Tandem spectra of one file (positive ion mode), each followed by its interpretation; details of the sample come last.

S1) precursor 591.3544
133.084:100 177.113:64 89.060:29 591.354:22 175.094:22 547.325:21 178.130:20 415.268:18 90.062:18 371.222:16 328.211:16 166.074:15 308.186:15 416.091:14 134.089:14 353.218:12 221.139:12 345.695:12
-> Tentative composition C26H55O14+. Some main peaks are unassigned, so the spectrum may be mixed. RT = 130 s

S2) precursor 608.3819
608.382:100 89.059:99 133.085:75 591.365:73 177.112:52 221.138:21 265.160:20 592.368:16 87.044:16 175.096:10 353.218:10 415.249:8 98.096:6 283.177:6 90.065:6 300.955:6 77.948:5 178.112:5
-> [M+NH4]+ of C26H54O14, probably HO-PEG13-OH, OCCOCCOCCOCCOCCOCCOCCOCCOCCOCCOCCOCCOCCO. Class: Organooxygen compounds. (p = 0.83). RT = 131 s.
Chance of each structure for C26H54O14 [M+NH4]+: 0.83 HO-PEG13-OH, OCCOCCOCCOCCOCCOCCOCCOCCOCCOCCOCCOCCOCCO; 0.17 none of these
Peak assignments: 87.044 C4H7O2+; 89.059 C4H9O2+ (*CCOCCO); 133.085 C6H13O3+ (*CCOCCOCCO); 175.096 C8H15O4+; 177.112 C8H17O4+ (*CCOCCOCCOCCO); 221.138 C10H21O5+ (*CCOCCOCCOCCOCCO); 265.160 C19H21O+; 283.177 C12H27O7+ (*OCCOCCOCCOCCOCCOCCO); 415.249 C18H39O10+ (*OCCOCCOCCOCCOCCOCCOCCOCCOCCO); 591.365 C26H55O14+ (NH3 lost); 608.382 C26H58NO14+ precursor

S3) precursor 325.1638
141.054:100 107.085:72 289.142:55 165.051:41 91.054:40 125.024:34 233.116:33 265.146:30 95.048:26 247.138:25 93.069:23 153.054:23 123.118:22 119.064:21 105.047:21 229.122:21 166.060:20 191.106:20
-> Tentative composition C17H25O6+. (p = 0.56). RT = 154 s.
Peak assignments: 91.054 C7H7+; 93.069 C7H9+; 95.048 C6H7O+; 107.085 C8H11+; 123.118 C9H15+; 125.024 C6H5O3+; 141.054 C7H9O3+; 153.054 C8H9O3+; 191.106 C12H15O2+; 229.122 C15H17O2+ (C2H8O4 lost); 233.116 C14H17O3+ (C3H8O3 lost); 265.146 C15H21O4+ (C2H4O2 lost); 289.142 C17H21O4+ (2 H2O lost)

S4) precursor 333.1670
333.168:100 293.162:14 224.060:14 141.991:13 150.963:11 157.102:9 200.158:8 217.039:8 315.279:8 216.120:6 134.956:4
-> Tentative composition C19H25O5+. This scan alone may not settle the call. RT = 156 s

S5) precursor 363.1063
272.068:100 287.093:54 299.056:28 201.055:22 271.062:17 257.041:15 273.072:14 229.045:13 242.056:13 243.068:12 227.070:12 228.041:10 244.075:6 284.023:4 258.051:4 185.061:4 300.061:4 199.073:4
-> Likely methyl asterrate, COC(=O)c1cc(O)cc(OC)c1Oc1cc(C)cc(O)c1C(=O)OC or a close isomer (C18H18O8, [M+H]+). Class: Benzene and substituted derivatives. (p = 0.86). RT = 191 s.
Chance of each structure for C18H18O8 [M+H]+: 0.25 methyl asterrate, COC(=O)c1cc(O)cc(OC)c1Oc1cc(C)cc(O)c1C(=O)OC; 0.05 COC(=O)c1cc(O)c(C)cc1Oc1c(OC)cc(O)cc1C(=O)OC; 0.03 COC(=O)c1ccc(OC)c(O)c1-c1c(C(=O)OC)ccc(OC)c1O; 0.67 none of these
Peak assignments: 185.061 C12H9O2+; 201.055 C12H9O3+; 227.070 C14H11O3+; 243.068 C14H11O4+; 271.062 C15H11O5+ (C3H8O3 lost); 287.093 C16H15O5+ (C2H4O3 lost); 299.056 C16H11O6+ (C2H8O2 lost)

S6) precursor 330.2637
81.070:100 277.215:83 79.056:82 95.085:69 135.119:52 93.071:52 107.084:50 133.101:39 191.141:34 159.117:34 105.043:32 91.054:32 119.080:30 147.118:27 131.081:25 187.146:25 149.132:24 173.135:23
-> Tentative composition C18H36NO4+. (p = 0.54). RT = 198 s.
Peak assignments: 79.056 C6H7+; 81.070 C6H9+; 91.054 C7H7+; 93.071 C7H9+; 95.085 C7H11+; 107.084 C8H11+; 133.101 C10H13+; 147.118 C11H15+; 149.132 C11H17+; 159.117 C12H15+; 173.135 C13H17+; 277.215 C18H29O2+ (2 H2O + NH3 lost)

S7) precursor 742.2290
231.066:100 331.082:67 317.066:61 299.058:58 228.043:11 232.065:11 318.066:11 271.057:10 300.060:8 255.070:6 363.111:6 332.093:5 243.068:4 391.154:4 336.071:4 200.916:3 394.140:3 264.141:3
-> Likely Pestalotether D, COC(=O)c1cc(OC)cc(O)c1Oc1cc(C)cc(O)c1C(=O)OC or a close isomer (C18H18O8, [2M+NH4]+). Another ion of the same compound would help confirm this. (p = 0.71). RT = 224 s.
Peak assignments: 231.066 C13H11O4+; 232.065 C5H14NO9+; 255.070 C8H15O9+; 317.066 C16H13O7+; 318.066 C8H16NO12+; 331.082 C17H15O7+; 332.093 C20H14NO4+; 391.154 C24H23O5+

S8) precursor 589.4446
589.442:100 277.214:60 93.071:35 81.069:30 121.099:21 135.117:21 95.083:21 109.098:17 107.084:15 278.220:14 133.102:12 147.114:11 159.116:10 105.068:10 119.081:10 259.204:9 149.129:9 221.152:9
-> Tentative composition C36H61O6+. (p = 0.54). RT = 259 s.
Peak assignments: 81.069 C6H9+; 93.071 C7H9+; 107.084 C8H11+; 133.102 C10H13+; 135.117 C10H15+; 159.116 C12H15+; 221.152 C14H21O2+; 259.204 C18H27O+; 277.214 C18H29O2+; 589.442 C36H61O6+ precursor

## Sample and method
Mass spectrometer: Maxis II HD Bruker q-TOF
Material: 2-(4-methoxyphenyl)-2,3-dihydrochromen-4-one
Run type: standard
Project: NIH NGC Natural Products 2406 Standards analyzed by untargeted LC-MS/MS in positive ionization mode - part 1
Keywords: Natural Products, NIH, Standards, Spectral libraries, Pure compounds
Repository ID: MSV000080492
